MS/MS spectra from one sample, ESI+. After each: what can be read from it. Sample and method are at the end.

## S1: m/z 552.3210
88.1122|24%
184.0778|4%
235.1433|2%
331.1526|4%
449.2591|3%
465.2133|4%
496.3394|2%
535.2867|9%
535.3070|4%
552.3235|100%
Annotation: Low-mass fragments fit 88.1122 C5H14N+. tR 2.3 min.

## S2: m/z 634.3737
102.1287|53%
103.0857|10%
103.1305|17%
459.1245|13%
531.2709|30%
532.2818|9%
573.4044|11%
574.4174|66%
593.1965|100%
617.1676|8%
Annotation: Low-mass fragments fit 102.1287 C6H16N+. tR 2.1 min.

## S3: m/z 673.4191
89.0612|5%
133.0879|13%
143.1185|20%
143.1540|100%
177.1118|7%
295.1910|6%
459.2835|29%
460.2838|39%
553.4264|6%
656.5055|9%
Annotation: Low-mass fragments fit 143.1540 C8H19N2+, 143.1185 C7H15N2O+. tR 2.1 min.

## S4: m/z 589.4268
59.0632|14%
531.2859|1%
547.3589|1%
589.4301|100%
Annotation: Best ion formula, uncertain: C30H62NaO9+. Another ion of the same compound would help confirm this. tR 2.3 min.

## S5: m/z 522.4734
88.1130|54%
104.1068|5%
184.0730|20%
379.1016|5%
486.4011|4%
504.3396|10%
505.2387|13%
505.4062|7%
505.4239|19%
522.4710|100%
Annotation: Low-mass fragments fit 104.1068 C5H14NO+, 88.1130 C5H14N+. tR 2.5 min.

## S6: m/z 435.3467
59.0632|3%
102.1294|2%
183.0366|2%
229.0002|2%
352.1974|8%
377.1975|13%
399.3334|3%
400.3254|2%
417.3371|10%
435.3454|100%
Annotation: Precursor loses H2O to 417.3371. tR 2.3 min.

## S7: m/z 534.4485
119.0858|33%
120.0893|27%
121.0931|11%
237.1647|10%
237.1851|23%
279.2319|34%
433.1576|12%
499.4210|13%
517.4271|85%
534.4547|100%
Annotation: Low-mass fragments fit 119.0858 C9H11+. tR 2.8 min.

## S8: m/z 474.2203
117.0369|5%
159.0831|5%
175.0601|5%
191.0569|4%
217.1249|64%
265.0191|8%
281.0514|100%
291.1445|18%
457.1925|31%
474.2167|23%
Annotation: Reads as siloxane background ion. Estimated probability 0.95. tR 2.7 min.

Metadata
Organism: Homo sapiens
Study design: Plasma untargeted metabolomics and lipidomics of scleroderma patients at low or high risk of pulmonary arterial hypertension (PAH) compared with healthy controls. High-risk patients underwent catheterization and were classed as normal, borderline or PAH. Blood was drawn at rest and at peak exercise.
This injection: method: reversed-phase LC-MS, positive mode, QTOF; clinical group: scleroderma, low risk of PAH; treatment: peak exercise; material: plasma
Project: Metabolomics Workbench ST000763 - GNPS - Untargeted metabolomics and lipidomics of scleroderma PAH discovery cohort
